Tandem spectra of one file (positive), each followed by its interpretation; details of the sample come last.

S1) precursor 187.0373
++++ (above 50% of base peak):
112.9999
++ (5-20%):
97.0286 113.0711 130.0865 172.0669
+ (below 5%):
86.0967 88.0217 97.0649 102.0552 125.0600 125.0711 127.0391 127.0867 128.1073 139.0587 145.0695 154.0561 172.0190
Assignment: By mass alone: 97.0286 C5H5O2+. Formula: undetermined. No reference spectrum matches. Retention 38 s.

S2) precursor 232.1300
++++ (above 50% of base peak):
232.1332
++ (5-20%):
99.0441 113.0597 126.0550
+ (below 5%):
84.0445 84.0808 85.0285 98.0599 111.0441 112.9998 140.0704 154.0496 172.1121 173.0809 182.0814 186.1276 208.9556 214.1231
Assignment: Candidate ion formulas, none certain: C9H18N3O4+ 0.63. The first would be C9H17N3O4 as [M+H]+. If C9H18N3O4+: main product ions: 173.0809 C8H13O4+, 154.0496 C7H8NO3+, 140.0704 C7H10NO2+, 126.0550 C6H8NO2+, 113.0597 C6H9O2+, 111.0441 C6H7O2+, 99.0441 C5H7O2+, 98.0599 C5H8NO+, 85.0285 C4H5O2+, 84.0808 C5H10N+, 84.0445 C4H6NO+. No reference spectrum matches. Retention 44 s.

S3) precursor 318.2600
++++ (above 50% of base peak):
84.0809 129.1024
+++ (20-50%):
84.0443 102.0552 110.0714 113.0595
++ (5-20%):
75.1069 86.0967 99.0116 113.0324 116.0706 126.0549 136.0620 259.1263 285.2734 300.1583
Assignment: By mass alone: 116.0706 C5H10NO2+, 113.0595 C6H9O2+, 110.0714 C5H8N3+, 102.0552 C4H8NO2+, 86.0967 C5H12N+, 84.0809 C5H10N+, 84.0443 C4H6NO+. Formula: undetermined. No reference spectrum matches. Retention 50 s.

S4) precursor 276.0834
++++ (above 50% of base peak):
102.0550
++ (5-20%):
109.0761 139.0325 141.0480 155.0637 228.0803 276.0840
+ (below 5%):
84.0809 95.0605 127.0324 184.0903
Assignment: Candidate ion formulas, none certain: C10H18N3O2S2+ 0.60. The first would be C10H17N3O2S2 as [M+H]+. If C10H18N3O2S2+: main product ions: 228.0803 C9H14N3O2S+, 155.0637 C7H11N2S+, 141.0480 C6H9N2S+, 139.0325 C6H7N2S+, 127.0324 C5H7N2S+, 109.0761 C6H9N2+, 102.0550 C4H8NO2+. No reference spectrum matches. Retention 52 s.

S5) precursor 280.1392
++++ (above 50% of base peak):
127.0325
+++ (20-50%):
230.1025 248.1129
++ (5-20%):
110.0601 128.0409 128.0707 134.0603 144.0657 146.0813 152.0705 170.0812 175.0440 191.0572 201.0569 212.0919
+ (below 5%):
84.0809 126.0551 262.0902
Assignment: Ion formula C11H22NO7+; adduct and structure open. A better scan would help confirm this. Retention 57 s.

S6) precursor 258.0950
++++ (above 50% of base peak):
258.0942 [C9H17NNaO6+ precursor]
+++ (20-50%):
84.0810 [C5H10N+]
++ (5-20%):
82.0650 [C5H8N+] 84.0442 [C4H6NO+] 86.0964 [C5H12N+] 112.0504 116.0705 [C5H10NO2+] 129.1023 130.0859 [C6H12NO2+] 187.1074
+ (below 5%):
96.0441 [C5H6NO+] 98.0599 [C5H8NO+] 102.0548 [C4H8NO2+] 169.0973 171.0231 198.0748 [C7H13NNaO4+] 240.1326 240.1581
Assignment: Best ion formula, uncertain: C9H17NNaO6+. Another ion of the same compound would help confirm this. Retention 58 s.

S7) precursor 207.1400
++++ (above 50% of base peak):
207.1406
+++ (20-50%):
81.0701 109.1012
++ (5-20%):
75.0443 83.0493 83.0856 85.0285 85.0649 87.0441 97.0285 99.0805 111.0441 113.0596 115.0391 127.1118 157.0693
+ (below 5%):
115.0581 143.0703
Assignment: By mass alone: 127.1118 C8H15O+, 109.1012 C8H13+, 97.0285 C5H5O2+, 87.0441 C4H7O2+, 85.0649 C5H9O+, 85.0285 C4H5O2+, 83.0856 C6H11+, 83.0493 C5H7O+, 81.0701 C6H9+, 75.0443 C3H7O2+. Formula: undetermined. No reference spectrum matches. Retention 60 s.

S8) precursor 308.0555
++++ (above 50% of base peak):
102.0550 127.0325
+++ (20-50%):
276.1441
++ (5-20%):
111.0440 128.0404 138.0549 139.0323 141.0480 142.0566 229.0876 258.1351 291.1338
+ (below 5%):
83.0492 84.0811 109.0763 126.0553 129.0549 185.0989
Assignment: By mass alone: 138.0549 C7H8NO2+, 111.0440 C6H7O2+, 102.0550 C4H8NO2+. Formula: undetermined. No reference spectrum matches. Retention 88 s.

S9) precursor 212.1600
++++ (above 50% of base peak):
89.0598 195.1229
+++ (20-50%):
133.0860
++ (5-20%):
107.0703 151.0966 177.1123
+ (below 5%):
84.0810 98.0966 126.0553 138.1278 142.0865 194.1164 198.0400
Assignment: By mass alone: 151.0966 C6H15O4+, 107.0703 C4H11O3+. Formula: undetermined. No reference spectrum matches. Retention 107 s.

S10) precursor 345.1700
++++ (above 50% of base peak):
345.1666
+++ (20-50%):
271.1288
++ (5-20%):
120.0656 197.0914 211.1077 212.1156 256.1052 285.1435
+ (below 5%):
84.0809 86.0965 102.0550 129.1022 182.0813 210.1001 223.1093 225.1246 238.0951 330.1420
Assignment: By mass alone: 129.1022 C6H13N2O+, 120.0656 C4H10NO3+, 102.0550 C4H8NO2+, 86.0965 C5H12N+, 84.0809 C5H10N+. Formula: undetermined. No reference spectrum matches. Retention 116 s.

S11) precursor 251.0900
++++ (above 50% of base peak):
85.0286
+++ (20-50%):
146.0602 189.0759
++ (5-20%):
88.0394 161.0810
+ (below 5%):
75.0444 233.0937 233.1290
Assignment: By mass alone: 161.0810 C7H13O4+, 88.0394 C3H6NO2+, 85.0286 C4H5O2+. Formula: undetermined. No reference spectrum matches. Retention 119 s.

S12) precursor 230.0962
++++ (above 50% of base peak):
230.0968 [C9H16N3O2S+ precursor]
+++ (20-50%):
158.0272 [C6H8NO2S+] 199.0537 [C8H11N2O2S+] 203.0849 [C8H15N2O2S+]
++ (5-20%):
84.0809 [C5H10N+] 86.0965 [C5H12N+] 102.0550 [C4H8NO2+] 128.0404 129.0479 [C5H9N2S+] 140.0165 [C6H6NOS+] 141.0477 [C6H9N2S+] 169.0973 [C8H13N2O2+] 170.0740 [C7H12N3S+] 170.1051 172.0428 [C7H10NO2S+] 201.0690 [C8H13N2O2S+]
+ (below 5%):
111.0917 [C6H11N2+] 167.0274 [C7H7N2OS+]
Assignment: Best ion formula, uncertain: C9H16N3O2S+. A better scan would help confirm this. Retention 125 s.

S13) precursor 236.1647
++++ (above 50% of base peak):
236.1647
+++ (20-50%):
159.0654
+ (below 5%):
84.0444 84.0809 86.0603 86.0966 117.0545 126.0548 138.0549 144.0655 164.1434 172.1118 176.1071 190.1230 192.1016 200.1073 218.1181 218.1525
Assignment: Best ion formula, uncertain: C14H22NO2+. Retention 134 s.

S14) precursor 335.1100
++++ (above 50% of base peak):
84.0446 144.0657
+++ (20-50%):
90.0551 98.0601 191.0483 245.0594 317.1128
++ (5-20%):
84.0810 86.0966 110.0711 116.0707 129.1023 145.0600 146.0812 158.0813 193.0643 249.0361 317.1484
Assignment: By mass alone: 158.0813 C7H12NO3+, 146.0812 C6H12NO3+, 144.0657 C6H10NO3+, 129.1023 C6H13N2O+, 116.0707 C5H10NO2+, 110.0711 C5H8N3+, 98.0601 C5H8NO+, 90.0551 C3H8NO2+, 86.0966 C5H12N+, 84.0810 C5H10N+, 84.0446 C4H6NO+. Candidate ion formulas, none certain: C13H23N2O4S2+ 0.16; C13H15N6O5+ 0.14. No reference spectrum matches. Retention 134 s.

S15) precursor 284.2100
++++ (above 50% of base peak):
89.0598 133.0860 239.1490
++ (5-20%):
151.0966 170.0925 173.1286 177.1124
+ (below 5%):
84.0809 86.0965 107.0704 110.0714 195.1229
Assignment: By mass alone: 173.1286 C8H17N2O2+, 170.0925 C7H12N3O2+. Formula: undetermined. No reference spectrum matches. Retention 143 s.

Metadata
Source given for the study: environmental samples
Acquired on: Q Exactive
Preparation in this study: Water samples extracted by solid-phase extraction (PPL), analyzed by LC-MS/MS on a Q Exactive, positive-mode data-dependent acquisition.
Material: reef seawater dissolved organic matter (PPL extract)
Setting: coral reef, Moorea
Extract: solid-phase extraction (PPL)
Project: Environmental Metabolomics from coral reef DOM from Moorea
